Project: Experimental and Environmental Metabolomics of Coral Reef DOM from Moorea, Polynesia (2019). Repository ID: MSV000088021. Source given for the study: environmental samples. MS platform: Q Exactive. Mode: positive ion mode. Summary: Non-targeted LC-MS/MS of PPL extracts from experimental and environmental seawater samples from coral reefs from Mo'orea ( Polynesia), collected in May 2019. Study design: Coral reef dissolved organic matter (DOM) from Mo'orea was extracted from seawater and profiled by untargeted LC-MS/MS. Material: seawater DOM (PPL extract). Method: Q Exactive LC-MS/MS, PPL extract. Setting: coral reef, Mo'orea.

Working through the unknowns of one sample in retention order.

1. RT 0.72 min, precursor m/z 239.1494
75.0444 5 C3H7O2+
84.0810 3
89.0599 100 C4H9O2+ (*CCOCCO)
105.0336 5 C7H5O+
115.0391 22 C5H7O3+
133.0861 43 C6H13O3+ (*CCOCCOCCO)
151.0968 4
163.0755 5
177.1131 4
221.0939 5
221.1300 5
ID: [M+H]+ of C10H22O6, probably pentaethylene glycol, OCCOCCOCCOCCOCCO.
Possible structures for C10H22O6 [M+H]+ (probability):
- pentaethylene glycol, OCCOCCOCCOCCOCCO (85%)
- other (15%)

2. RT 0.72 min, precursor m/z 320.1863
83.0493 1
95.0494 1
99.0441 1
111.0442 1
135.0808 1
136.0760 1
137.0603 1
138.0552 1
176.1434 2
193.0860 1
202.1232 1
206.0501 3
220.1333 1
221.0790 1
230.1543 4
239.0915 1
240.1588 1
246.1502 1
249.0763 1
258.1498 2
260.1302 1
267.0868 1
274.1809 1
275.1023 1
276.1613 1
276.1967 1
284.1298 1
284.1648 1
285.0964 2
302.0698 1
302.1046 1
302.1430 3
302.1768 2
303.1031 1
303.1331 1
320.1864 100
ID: Tentative composition C18H26NO4+. This scan alone may not settle the call.

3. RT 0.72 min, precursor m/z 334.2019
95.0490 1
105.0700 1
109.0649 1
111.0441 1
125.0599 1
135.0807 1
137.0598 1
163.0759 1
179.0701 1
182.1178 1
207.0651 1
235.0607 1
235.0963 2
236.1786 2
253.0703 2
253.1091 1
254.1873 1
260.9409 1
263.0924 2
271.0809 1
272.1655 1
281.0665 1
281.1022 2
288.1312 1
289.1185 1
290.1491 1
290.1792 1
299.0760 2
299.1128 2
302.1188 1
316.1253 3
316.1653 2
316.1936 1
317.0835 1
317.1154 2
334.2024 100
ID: Tentative composition C19H28NO4+. This scan alone may not settle the call.
